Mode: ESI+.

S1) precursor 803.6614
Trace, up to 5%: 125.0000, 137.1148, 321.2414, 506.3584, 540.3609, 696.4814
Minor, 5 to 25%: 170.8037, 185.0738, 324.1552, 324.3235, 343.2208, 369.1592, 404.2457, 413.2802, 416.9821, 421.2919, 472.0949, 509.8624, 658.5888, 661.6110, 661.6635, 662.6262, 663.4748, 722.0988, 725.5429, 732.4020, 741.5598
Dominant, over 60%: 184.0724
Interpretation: Best ion formula, uncertain: C45H92N2O7P+. It comes off at 472 s.
Fragment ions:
  125.0000 = C2H6O4P+
  184.0724 = C5H15NO4P+
  321.2414 = C20H33O3+
  324.1552 = C13H27NO6P+
  324.3235 = C21H42NO+
  506.3584 = C26H53NO6P+
  658.5888 = C39H81NO4P+
  661.6635 = C43H85N2O2+
  662.6262 = C39H85NO4P+

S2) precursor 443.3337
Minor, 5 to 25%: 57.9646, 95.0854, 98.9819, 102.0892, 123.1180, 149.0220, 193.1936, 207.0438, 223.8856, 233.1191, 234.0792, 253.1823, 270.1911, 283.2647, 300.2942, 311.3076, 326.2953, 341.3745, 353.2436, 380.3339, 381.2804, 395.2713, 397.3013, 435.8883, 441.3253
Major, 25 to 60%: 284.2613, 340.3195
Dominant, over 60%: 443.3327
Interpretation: Low-mass fragments fit 123.1180 C9H15+, 95.0854 C7H11+. It comes off at 473 s.

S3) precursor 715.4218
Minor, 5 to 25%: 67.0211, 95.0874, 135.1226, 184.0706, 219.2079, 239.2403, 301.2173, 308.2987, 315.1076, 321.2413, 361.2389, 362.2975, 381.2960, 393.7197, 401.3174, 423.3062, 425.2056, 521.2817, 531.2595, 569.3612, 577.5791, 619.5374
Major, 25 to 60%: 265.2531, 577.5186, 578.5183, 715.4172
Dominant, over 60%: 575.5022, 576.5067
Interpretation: Neutral losses: C6H10O4 to 569.3612. It comes off at 475 s.

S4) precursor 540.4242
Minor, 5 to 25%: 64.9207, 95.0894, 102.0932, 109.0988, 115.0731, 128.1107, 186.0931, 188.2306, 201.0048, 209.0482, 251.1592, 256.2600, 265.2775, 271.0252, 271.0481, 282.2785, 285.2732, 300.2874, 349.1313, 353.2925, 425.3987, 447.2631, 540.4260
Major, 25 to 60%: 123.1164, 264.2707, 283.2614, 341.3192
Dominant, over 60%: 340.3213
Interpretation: Best ion formula, uncertain: C31H58NO6+. It comes off at 482 s.

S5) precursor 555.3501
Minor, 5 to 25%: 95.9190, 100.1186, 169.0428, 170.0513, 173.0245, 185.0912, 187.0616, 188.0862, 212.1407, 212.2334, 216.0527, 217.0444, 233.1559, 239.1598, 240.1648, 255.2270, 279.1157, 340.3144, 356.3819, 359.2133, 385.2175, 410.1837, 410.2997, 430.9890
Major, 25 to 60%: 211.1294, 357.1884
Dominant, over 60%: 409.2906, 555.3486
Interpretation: Best ion formula, uncertain: C28H52NaO9+. It comes off at 486 s.
Possible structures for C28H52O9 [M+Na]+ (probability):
  CCCCCCCCCC(CC(=O)O)OC(=O)CC(CCCCCCC)OC1OC(C)C(O)C(O)C1O (9%)
  CCCCCCCCCC(CC(=O)OC(CCCCCCC)CC(=O)O)OC1OC(C)C(O)C(O)C1O (3%)
  not listed (88%)
Fragment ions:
  187.0616 = C8H11O5+
  211.1294 = C10H20NaO3+
  239.1598 = C12H24NaO3+
  385.2175 = C18H34NaO7+
  409.2906 = C22H42NaO5+
  555.3486 = C28H52NaO9+ (precursor)

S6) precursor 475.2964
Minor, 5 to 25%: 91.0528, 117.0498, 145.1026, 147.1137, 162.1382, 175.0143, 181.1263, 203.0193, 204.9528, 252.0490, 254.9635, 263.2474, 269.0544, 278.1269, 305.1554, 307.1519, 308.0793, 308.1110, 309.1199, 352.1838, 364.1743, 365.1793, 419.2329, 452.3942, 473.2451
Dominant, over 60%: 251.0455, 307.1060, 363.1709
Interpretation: Likely formula C28H43O4P ([M+H]+, ion C28H44O4P+). This scan alone may not settle the call. It comes off at 486 s.
Possible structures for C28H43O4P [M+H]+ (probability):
  CC(C)(C)CC(C)(C)c1ccc(OP(=O)(O)Oc2ccc(C(C)(C)CC(C)(C)C)cc2)cc1 (15%)
  bis(4-tert-butylphenyl) 2-ethylhexyl phosphate, CCCCC(CC)COP(=O)(Oc1ccc(C(C)(C)C)cc1)Oc1ccc(C(C)(C)C)cc1 (12%)
  bis(2,4-ditert-butylphenyl) hydrogen phosphate, CC(C)(C)c1ccc(OP(=O)(O)Oc2ccc(C(C)(C)C)cc2C(C)(C)C)c(C(C)(C)C)c1 (4%)
  not listed (69%)
Fragment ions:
  145.1026 = C11H13+
  175.0143 = C6H8O4P+
  251.0455 = C12H12O4P+
  363.1709 = C20H28O4P+
  419.2329 = C24H36O4P+ loss of C4H8

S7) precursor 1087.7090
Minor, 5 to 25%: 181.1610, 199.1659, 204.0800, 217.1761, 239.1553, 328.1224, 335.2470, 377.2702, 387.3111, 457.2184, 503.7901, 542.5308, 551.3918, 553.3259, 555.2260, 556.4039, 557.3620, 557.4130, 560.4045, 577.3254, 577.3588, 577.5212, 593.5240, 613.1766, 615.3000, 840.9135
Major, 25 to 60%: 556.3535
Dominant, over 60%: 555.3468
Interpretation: Best ion formula, uncertain: C56H104NaO18+. This scan alone may not settle the call. Much of the strong signal is not assigned to this ion. It comes off at 489 s.

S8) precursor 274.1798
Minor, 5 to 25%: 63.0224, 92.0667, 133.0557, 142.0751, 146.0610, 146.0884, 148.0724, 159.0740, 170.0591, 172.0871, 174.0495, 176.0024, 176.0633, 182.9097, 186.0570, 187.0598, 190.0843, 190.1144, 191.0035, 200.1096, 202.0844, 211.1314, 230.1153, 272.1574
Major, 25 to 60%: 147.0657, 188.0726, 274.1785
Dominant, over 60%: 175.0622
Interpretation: Likely formula C17H23NO2 ([M+H]+, ion C17H24NO2+). Much of the strong signal is not assigned to this ion. It comes off at 490 s.

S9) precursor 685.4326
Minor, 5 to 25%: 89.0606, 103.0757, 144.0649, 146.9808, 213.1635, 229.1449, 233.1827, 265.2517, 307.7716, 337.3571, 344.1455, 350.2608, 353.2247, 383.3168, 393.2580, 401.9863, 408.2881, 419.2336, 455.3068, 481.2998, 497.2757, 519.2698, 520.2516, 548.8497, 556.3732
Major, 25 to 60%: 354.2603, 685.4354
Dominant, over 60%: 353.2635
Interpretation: Best ion formula, uncertain: C42H63NaO4P+. This ion alone may not settle the call. It comes off at 495 s.

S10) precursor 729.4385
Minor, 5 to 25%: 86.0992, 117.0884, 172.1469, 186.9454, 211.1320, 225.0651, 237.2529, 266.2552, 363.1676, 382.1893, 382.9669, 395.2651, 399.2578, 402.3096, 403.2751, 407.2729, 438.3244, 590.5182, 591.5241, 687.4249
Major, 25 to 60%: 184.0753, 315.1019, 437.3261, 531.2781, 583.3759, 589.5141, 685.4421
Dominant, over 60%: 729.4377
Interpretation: Neutral losses: C2H2O to 687.4249. It comes off at 496 s.

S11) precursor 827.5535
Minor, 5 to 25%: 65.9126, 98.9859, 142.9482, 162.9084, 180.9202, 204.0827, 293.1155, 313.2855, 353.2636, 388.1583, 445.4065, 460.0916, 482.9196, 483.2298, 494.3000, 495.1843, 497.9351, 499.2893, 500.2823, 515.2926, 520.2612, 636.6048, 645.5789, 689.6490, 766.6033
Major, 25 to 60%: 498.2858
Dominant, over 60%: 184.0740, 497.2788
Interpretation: A weak lead: PC 36:6;O2, C44H76NO10P, [M+NH4]+. It comes off at 498 s.
Fragment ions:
  184.0740 = C5H15NO4P+
  313.2855 = C18H37N2O2+
  353.2636 = C16H37N2O6+
  445.4065 = C30H53O2+

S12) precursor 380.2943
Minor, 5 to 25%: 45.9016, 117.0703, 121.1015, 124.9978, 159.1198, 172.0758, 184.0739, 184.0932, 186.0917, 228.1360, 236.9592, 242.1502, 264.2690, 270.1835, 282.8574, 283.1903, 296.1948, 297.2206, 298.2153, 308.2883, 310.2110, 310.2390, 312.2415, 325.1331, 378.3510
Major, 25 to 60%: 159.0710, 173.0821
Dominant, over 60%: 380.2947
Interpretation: Best ion formula, uncertain: C26H38NO+. This scan alone may not settle the call. It comes off at 499 s.

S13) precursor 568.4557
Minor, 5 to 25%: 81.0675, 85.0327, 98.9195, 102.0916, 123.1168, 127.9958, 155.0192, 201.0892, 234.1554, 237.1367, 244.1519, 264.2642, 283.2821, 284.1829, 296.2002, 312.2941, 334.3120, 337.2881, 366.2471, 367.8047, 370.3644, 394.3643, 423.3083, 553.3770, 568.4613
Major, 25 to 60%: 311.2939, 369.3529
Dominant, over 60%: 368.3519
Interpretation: Likely formula C33H61NO6 ([M+H]+, ion C33H62NO6+). This scan alone may not settle the call. It comes off at 510 s.
Possible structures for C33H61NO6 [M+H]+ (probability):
  CCCCCCCCCCCCCCCCCC(=O)OCCN1C(C)(C)CC(OC(=O)CCC(=O)O)CC1(C)C (in silico) (18%)
  not listed (82%)
Fragment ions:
  102.0916 = C5H12NO+
  123.1168 = C9H15+
  296.2002 = C20H26NO+
  311.2939 = C20H39O2+
  334.3120 = C22H40NO+
  368.3519 = C23H46NO2+
  423.3083 = C25H43O5+
  568.4613 = C33H62NO6+ (precursor)

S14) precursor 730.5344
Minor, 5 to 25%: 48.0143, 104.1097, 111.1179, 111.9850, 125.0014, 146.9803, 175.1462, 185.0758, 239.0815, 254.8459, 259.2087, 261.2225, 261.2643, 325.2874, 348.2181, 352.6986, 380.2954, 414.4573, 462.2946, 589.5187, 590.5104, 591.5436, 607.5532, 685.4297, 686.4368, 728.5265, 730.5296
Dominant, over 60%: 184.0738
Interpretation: Best ion formula, uncertain: C40H77NO8P+. It comes off at 524 s.
Fragment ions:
  111.1179 = C8H15+
  184.0738 = C5H15NO4P+
  239.0815 = C12H16O3P+
  261.2225 = C18H29O+
  325.2874 = C24H37+
  348.2181 = C20H30NO4+
  462.2946 = C23H45NO6P+
  589.5187 = C38H69O4+

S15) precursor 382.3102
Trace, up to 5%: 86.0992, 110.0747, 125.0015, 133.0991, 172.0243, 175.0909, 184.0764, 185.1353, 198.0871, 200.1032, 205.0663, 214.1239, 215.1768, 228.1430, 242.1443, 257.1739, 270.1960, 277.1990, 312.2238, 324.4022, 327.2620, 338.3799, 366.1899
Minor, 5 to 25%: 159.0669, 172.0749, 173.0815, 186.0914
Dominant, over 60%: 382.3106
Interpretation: Best ion formula, uncertain: C26H40NO+. It comes off at 528 s.
Possible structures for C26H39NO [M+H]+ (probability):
  1-propyl-2-[(E)-tetradec-1-enyl]quinolin-4-one, CCCCCCCCCCCCC=Cc1cc(=O)c2ccccc2n1CCC (9%)
  2-[(E)-dodec-1-enyl]-1-pentylquinolin-4-one, CCCCCCCCCCC=Cc1cc(=O)c2ccccc2n1CCCCC (6%)
  not listed (85%)
Fragment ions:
  172.0749 = C11H10NO+
  184.0764 = C12H10NO+
  186.0914 = C12H12NO+
  214.1239 = C14H16NO+
  382.3106 = C26H40NO+ (precursor)

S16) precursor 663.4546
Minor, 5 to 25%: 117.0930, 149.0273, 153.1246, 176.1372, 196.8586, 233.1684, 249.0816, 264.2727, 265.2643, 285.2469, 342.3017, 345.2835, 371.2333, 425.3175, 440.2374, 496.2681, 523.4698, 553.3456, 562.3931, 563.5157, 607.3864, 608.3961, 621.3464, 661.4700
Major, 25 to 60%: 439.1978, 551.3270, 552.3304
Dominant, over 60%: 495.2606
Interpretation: The ion is C42H64O4P+. Much of the strong signal is not assigned to this ion. It comes off at 534 s.

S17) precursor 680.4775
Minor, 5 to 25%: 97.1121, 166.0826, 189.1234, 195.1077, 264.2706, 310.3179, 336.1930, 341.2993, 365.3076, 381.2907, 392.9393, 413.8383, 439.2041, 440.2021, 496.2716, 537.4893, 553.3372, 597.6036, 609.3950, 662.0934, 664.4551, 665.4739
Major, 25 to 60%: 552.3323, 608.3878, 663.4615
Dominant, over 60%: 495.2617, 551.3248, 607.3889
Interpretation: Best ion formula, uncertain: C42H67NO4P+. It comes off at 539 s.
Fragment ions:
  264.2706 = C18H34N+
  439.2041 = C26H32O4P+
  440.2021 = C25H31NO4P+
  495.2617 = C30H40O4P+
  551.3248 = C34H48O4P+
  607.3889 = C38H56O4P+ loss of C4H11N
  608.3878 = C37H55NO4P+ loss of C5H12

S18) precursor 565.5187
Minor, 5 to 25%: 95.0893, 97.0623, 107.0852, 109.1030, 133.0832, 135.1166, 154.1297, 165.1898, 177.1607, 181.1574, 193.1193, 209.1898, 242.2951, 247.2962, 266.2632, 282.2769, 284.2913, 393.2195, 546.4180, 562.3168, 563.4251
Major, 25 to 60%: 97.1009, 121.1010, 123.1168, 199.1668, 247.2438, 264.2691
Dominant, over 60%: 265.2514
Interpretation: Best ion formula, uncertain: C36H69O4+. Much of the strong signal is not assigned to this ion. It comes off at 545 s.

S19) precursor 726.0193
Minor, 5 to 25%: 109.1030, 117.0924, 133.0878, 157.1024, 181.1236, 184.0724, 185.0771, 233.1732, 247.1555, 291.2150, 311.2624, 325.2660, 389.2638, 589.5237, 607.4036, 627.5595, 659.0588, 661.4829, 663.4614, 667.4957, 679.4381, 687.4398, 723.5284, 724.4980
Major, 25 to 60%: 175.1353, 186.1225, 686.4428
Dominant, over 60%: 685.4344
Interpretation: Low-mass fragments fit 157.1024 C12H13+, 117.0924 C6H13O2+. It comes off at 561 s.

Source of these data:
Study organism: Homo sapiens
Instrument: maXis
Preparation in this study: Isolates cultured in artificial sputum medium in multiwell plates, extracted and analysed by LC-MS/MS on a maXis qTOF.
Medium: artificial sputum medium
Material: culture
Dataset: CF Strains ASM Media
Accession: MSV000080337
